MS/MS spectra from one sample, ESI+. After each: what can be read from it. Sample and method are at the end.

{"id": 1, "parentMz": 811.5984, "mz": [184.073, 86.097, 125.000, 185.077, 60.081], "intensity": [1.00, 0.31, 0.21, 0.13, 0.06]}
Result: A weak lead: PC 38:4, C46H84NO8P, [M+H]+. What was isolated is the M+1 isotope of that ion. Estimated probability 0.59. tR 4.0 min.

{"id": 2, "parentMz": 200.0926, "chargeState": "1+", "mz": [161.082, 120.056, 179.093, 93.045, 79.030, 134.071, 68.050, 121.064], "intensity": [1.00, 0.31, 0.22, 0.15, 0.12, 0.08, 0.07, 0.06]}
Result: C10H10N5+; most likely C10H9N5 as [M+H]+. No structure assigned. This scan alone may not settle the call. Estimated probability 0.83. tR 4.5 min.
Peak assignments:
- 161.082 = C8H9N4+ (C2HN lost)
- 134.071 = C7H8N3+ (C3H2N2 lost)
- 120.056 = C6H6N3+ (C4H4N2 lost)
- 93.045 = C5H5N2+ (C5H5N3 lost)
- 79.030 = C4H3N2+ (C6H7N3 lost)
- 68.050 = C4H6N+ (C6H4N4 lost)

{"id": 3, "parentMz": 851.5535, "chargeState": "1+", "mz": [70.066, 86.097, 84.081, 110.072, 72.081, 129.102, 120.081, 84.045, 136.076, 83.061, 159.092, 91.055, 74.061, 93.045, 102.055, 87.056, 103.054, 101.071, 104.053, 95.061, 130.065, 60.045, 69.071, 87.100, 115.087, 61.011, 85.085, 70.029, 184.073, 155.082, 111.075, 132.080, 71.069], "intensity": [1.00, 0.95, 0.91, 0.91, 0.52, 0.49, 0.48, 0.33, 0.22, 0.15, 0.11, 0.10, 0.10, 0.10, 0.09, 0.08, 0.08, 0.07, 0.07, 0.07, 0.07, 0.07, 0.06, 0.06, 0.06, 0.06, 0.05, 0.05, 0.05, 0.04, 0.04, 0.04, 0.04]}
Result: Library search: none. Formula: undetermined. Low-mass fragments fit 159.092 C10H11N2+, 130.065 C9H8N+, 120.081 C8H10N+, 115.087 C5H11N2O+, 110.072 C5H8N3+, 103.054 C8H7+, 102.055 C4H8NO2+, 101.071 C4H9N2O+, 95.061 C5H7N2+, 93.045 C5H5N2+, 91.055 C7H7+, 87.056 C3H7N2O+, 86.097 C5H12N+, 84.081 C5H10N+, 84.045 C4H6NO+, 83.061 C4H7N2+, 74.061 C3H8NO+, 72.081 C4H10N+, 70.066 C4H8N+, 70.029 C3H4NO+, 69.071 C5H9+, 60.045 C2H6NO+. tR 5.8 min.

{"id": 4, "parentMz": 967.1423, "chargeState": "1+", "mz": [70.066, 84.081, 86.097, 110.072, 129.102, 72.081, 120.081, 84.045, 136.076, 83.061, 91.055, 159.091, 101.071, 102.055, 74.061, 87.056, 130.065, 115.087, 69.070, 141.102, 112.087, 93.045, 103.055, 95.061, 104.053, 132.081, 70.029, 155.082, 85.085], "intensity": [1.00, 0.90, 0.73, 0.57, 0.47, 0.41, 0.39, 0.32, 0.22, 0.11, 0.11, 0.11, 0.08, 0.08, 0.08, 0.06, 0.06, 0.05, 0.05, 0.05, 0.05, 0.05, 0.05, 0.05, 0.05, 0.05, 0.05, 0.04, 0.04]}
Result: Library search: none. Formula: undetermined. Low-mass fragments fit 159.091 C10H11N2+, 130.065 C9H8N+, 120.081 C8H10N+, 115.087 C5H11N2O+, 112.087 C5H10N3+, 110.072 C5H8N3+, 103.055 C8H7+, 102.055 C4H8NO2+, 101.071 C4H9N2O+, 93.045 C5H5N2+, 91.055 C7H7+, 87.056 C3H7N2O+, 86.097 C5H12N+, 84.081 C5H10N+, 84.045 C4H6NO+, 83.061 C4H7N2+, 74.061 C3H8NO+, 72.081 C4H10N+, 70.066 C4H8N+, 69.070 C5H9+. tR 5.9 min.

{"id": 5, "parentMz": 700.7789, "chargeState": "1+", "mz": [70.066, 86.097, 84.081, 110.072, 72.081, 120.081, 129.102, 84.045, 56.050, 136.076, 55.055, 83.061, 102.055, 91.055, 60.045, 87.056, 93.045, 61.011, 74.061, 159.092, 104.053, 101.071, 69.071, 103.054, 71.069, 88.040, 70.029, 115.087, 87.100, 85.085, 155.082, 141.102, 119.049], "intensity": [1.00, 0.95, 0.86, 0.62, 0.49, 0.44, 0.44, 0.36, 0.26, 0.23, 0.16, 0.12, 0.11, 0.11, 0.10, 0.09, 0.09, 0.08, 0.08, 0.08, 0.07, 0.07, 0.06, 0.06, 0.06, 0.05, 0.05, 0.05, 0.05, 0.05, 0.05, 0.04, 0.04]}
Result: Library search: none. Formula: undetermined. Low-mass fragments fit 159.092 C10H11N2+, 120.081 C8H10N+, 110.072 C5H8N3+, 103.054 C8H7+, 102.055 C4H8NO2+, 101.071 C4H9N2O+, 93.045 C5H5N2+, 91.055 C7H7+, 88.040 C3H6NO2+, 87.056 C3H7N2O+, 86.097 C5H12N+, 84.081 C5H10N+, 84.045 C4H6NO+, 83.061 C4H7N2+, 74.061 C3H8NO+, 72.081 C4H10N+, 70.066 C4H8N+, 70.029 C3H4NO+, 69.071 C5H9+, 60.045 C2H6NO+, 56.050 C3H6N+, 55.055 C4H7+. tR 5.9 min.

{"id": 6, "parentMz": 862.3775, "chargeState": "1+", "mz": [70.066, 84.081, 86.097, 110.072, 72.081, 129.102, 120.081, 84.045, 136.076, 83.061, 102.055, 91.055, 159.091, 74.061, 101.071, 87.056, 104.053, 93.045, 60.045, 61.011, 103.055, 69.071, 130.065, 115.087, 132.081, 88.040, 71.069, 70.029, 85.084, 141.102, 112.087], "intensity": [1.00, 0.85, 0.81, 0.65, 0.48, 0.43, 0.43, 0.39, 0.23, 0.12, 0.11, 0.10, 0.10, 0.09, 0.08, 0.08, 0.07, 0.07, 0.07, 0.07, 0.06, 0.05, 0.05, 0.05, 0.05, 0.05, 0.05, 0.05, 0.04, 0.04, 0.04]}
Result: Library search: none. Formula: undetermined. Low-mass fragments fit 159.091 C10H11N2+, 130.065 C9H8N+, 120.081 C8H10N+, 110.072 C5H8N3+, 103.055 C8H7+, 102.055 C4H8NO2+, 101.071 C4H9N2O+, 93.045 C5H5N2+, 91.055 C7H7+, 87.056 C3H7N2O+, 86.097 C5H12N+, 84.081 C5H10N+, 84.045 C4H6NO+, 83.061 C4H7N2+, 74.061 C3H8NO+, 72.081 C4H10N+, 70.066 C4H8N+, 69.071 C5H9+, 60.045 C2H6NO+. tR 5.9 min.

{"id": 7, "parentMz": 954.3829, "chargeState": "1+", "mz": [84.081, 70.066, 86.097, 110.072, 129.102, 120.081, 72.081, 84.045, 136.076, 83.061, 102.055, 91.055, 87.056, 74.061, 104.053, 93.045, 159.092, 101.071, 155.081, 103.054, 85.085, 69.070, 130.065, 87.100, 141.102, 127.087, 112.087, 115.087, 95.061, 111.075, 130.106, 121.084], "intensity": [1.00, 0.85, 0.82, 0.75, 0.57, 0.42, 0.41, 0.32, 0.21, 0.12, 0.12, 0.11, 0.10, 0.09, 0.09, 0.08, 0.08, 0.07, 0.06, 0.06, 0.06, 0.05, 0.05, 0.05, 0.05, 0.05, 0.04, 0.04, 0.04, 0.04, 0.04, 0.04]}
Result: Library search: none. Formula: undetermined. Low-mass fragments fit 159.092 C10H11N2+, 130.065 C9H8N+, 120.081 C8H10N+, 110.072 C5H8N3+, 103.054 C8H7+, 102.055 C4H8NO2+, 101.071 C4H9N2O+, 93.045 C5H5N2+, 91.055 C7H7+, 87.056 C3H7N2O+, 86.097 C5H12N+, 84.081 C5H10N+, 84.045 C4H6NO+, 83.061 C4H7N2+, 74.061 C3H8NO+, 72.081 C4H10N+, 70.066 C4H8N+, 69.070 C5H9+. tR 5.9 min.

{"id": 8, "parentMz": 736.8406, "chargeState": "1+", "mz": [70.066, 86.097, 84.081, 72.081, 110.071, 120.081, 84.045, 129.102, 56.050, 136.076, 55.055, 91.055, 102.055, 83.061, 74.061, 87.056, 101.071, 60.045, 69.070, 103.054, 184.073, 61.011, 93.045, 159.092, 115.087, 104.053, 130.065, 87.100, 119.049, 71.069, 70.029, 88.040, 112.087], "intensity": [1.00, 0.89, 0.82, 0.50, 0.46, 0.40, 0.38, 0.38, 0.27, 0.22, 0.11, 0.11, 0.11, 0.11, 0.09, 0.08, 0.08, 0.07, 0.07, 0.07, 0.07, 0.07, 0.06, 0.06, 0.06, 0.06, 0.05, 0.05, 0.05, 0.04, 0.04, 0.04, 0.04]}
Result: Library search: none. Formula: undetermined. Low-mass fragments fit 159.092 C10H11N2+, 130.065 C9H8N+, 120.081 C8H10N+, 115.087 C5H11N2O+, 110.071 C5H8N3+, 103.054 C8H7+, 102.055 C4H8NO2+, 101.071 C4H9N2O+, 93.045 C5H5N2+, 91.055 C7H7+, 87.056 C3H7N2O+, 86.097 C5H12N+, 84.081 C5H10N+, 84.045 C4H6NO+, 83.061 C4H7N2+, 74.061 C3H8NO+, 72.081 C4H10N+, 70.066 C4H8N+, 69.070 C5H9+, 60.045 C2H6NO+, 56.050 C3H6N+, 55.055 C4H7+. tR 6.0 min.

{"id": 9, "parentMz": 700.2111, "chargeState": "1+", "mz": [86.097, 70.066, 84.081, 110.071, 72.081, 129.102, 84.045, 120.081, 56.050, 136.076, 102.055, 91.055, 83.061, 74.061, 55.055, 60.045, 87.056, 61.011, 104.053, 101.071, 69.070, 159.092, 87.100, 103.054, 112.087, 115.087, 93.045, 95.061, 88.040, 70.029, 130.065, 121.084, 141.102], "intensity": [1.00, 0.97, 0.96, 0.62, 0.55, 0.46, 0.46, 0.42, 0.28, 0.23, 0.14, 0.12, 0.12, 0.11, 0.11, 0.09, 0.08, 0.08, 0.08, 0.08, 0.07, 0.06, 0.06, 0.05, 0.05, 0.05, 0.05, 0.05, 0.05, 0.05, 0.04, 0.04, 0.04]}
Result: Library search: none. Formula: undetermined. Low-mass fragments fit 159.092 C10H11N2+, 120.081 C8H10N+, 115.087 C5H11N2O+, 112.087 C5H10N3+, 110.071 C5H8N3+, 103.054 C8H7+, 102.055 C4H8NO2+, 101.071 C4H9N2O+, 95.061 C5H7N2+, 93.045 C5H5N2+, 91.055 C7H7+, 87.056 C3H7N2O+, 86.097 C5H12N+, 84.081 C5H10N+, 84.045 C4H6NO+, 83.061 C4H7N2+, 74.061 C3H8NO+, 72.081 C4H10N+, 70.066 C4H8N+, 69.070 C5H9+, 60.045 C2H6NO+, 56.050 C3H6N+, 55.055 C4H7+. tR 6.0 min.

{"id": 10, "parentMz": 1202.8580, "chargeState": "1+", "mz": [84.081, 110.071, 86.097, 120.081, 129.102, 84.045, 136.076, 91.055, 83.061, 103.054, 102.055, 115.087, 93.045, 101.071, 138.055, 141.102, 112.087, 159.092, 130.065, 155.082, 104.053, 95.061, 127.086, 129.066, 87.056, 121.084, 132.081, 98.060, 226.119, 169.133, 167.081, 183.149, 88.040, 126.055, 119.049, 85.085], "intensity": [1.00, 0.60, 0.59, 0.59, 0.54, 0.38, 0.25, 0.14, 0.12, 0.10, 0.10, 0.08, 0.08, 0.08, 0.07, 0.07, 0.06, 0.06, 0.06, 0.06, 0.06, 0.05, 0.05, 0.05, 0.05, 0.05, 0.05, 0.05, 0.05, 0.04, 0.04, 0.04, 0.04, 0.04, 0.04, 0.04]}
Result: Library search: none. Formula: undetermined. Low-mass fragments fit 159.092 C10H11N2+, 130.065 C9H8N+, 129.066 C5H9N2O2+, 120.081 C8H10N+, 115.087 C5H11N2O+, 112.087 C5H10N3+, 110.071 C5H8N3+, 103.054 C8H7+, 102.055 C4H8NO2+, 101.071 C4H9N2O+, 95.061 C5H7N2+, 93.045 C5H5N2+, 91.055 C7H7+, 86.097 C5H12N+, 84.081 C5H10N+, 84.045 C4H6NO+, 83.061 C4H7N2+. tR 6.0 min.

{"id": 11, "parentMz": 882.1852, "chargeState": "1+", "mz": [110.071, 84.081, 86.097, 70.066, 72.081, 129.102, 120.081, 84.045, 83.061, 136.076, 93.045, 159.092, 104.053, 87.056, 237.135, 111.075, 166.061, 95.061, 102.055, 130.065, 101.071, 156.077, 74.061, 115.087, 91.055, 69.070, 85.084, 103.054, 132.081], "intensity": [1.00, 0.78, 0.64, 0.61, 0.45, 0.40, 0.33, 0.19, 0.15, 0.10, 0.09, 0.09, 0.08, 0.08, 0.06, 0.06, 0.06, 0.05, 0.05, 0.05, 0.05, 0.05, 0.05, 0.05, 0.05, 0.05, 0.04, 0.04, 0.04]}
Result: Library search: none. Formula: undetermined. Low-mass fragments fit 159.092 C10H11N2+, 120.081 C8H10N+, 110.071 C5H8N3+, 102.055 C4H8NO2+, 95.061 C5H7N2+, 93.045 C5H5N2+, 87.056 C3H7N2O+, 86.097 C5H12N+, 84.081 C5H10N+, 84.045 C4H6NO+, 83.061 C4H7N2+, 72.081 C4H10N+, 70.066 C4H8N+. tR 6.0 min.

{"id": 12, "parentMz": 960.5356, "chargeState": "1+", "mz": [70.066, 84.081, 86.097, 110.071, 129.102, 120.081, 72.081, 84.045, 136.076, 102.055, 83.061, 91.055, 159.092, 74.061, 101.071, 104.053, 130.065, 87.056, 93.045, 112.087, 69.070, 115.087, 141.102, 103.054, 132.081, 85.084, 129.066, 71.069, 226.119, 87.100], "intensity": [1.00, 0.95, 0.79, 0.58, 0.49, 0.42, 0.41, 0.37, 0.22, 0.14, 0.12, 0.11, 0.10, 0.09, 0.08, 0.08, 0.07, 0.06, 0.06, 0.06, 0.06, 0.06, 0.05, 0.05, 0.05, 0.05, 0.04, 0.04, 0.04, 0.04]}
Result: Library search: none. Formula: undetermined. Low-mass fragments fit 159.092 C10H11N2+, 132.081 C9H10N+, 130.065 C9H8N+, 120.081 C8H10N+, 115.087 C5H11N2O+, 112.087 C5H10N3+, 110.071 C5H8N3+, 103.054 C8H7+, 102.055 C4H8NO2+, 101.071 C4H9N2O+, 93.045 C5H5N2+, 91.055 C7H7+, 87.056 C3H7N2O+, 86.097 C5H12N+, 84.081 C5H10N+, 84.045 C4H6NO+, 83.061 C4H7N2+, 74.061 C3H8NO+, 72.081 C4H10N+, 70.066 C4H8N+, 69.070 C5H9+. tR 6.0 min.

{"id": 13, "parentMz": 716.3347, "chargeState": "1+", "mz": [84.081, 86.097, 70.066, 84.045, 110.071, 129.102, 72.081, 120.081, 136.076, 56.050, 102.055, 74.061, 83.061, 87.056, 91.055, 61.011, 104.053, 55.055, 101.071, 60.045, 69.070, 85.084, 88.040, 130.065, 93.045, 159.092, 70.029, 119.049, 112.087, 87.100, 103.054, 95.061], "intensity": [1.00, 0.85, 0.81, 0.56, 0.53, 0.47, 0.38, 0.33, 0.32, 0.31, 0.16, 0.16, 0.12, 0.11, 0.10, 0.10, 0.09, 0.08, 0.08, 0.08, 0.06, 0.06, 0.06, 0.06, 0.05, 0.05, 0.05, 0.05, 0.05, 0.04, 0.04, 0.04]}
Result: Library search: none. Formula: undetermined. Low-mass fragments fit 159.092 C10H11N2+, 130.065 C9H8N+, 120.081 C8H10N+, 110.071 C5H8N3+, 102.055 C4H8NO2+, 101.071 C4H9N2O+, 93.045 C5H5N2+, 91.055 C7H7+, 88.040 C3H6NO2+, 87.056 C3H7N2O+, 86.097 C5H12N+, 84.081 C5H10N+, 84.045 C4H6NO+, 83.061 C4H7N2+, 74.061 C3H8NO+, 72.081 C4H10N+, 70.066 C4H8N+, 70.029 C3H4NO+, 69.070 C5H9+, 60.045 C2H6NO+, 56.050 C3H6N+, 55.055 C4H7+. tR 6.1 min.

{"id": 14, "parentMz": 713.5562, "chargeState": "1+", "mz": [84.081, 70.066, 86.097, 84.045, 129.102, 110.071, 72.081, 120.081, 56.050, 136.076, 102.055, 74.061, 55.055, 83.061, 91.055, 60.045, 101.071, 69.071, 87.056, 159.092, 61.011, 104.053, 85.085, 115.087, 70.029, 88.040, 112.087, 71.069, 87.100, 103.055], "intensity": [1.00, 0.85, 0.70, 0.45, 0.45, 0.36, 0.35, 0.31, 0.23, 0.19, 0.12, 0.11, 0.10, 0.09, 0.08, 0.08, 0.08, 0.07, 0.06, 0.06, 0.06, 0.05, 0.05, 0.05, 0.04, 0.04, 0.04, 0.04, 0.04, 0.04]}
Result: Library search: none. Formula: undetermined. Low-mass fragments fit 159.092 C10H11N2+, 120.081 C8H10N+, 110.071 C5H8N3+, 102.055 C4H8NO2+, 101.071 C4H9N2O+, 91.055 C7H7+, 87.056 C3H7N2O+, 86.097 C5H12N+, 84.081 C5H10N+, 84.045 C4H6NO+, 83.061 C4H7N2+, 74.061 C3H8NO+, 72.081 C4H10N+, 70.066 C4H8N+, 69.071 C5H9+, 60.045 C2H6NO+, 56.050 C3H6N+, 55.055 C4H7+. tR 6.1 min.

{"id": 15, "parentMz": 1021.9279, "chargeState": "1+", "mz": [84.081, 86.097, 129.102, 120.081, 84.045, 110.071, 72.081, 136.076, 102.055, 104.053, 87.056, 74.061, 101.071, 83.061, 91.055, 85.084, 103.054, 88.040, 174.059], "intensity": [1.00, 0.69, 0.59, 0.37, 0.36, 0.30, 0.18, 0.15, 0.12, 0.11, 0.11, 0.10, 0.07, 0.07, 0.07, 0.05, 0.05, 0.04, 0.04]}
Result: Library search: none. Formula: undetermined. Low-mass fragments fit 120.081 C8H10N+, 110.071 C5H8N3+, 102.055 C4H8NO2+, 101.071 C4H9N2O+, 91.055 C7H7+, 87.056 C3H7N2O+, 86.097 C5H12N+, 84.081 C5H10N+, 84.045 C4H6NO+, 83.061 C4H7N2+, 74.061 C3H8NO+, 72.081 C4H10N+. tR 6.1 min.

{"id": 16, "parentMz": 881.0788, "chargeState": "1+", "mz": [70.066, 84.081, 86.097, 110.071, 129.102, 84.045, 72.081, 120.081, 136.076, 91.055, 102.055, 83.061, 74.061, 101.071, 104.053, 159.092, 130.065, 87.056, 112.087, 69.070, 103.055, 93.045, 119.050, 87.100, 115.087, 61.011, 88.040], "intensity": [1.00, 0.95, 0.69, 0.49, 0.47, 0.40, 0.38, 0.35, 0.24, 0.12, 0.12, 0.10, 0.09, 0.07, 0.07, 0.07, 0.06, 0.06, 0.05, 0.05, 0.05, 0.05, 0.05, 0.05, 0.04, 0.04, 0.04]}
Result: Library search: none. Formula: undetermined. Low-mass fragments fit 159.092 C10H11N2+, 120.081 C8H10N+, 112.087 C5H10N3+, 110.071 C5H8N3+, 103.055 C8H7+, 102.055 C4H8NO2+, 101.071 C4H9N2O+, 91.055 C7H7+, 87.056 C3H7N2O+, 86.097 C5H12N+, 84.081 C5H10N+, 84.045 C4H6NO+, 83.061 C4H7N2+, 74.061 C3H8NO+, 72.081 C4H10N+, 70.066 C4H8N+, 69.070 C5H9+. tR 6.1 min.

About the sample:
Species: Golden Syrian hamster
Instrument: Q Exactive Plus
Method: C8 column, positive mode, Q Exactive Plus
Material: liver
Health: infected with Leishmania donovani
Treatment: no antibiotics
Data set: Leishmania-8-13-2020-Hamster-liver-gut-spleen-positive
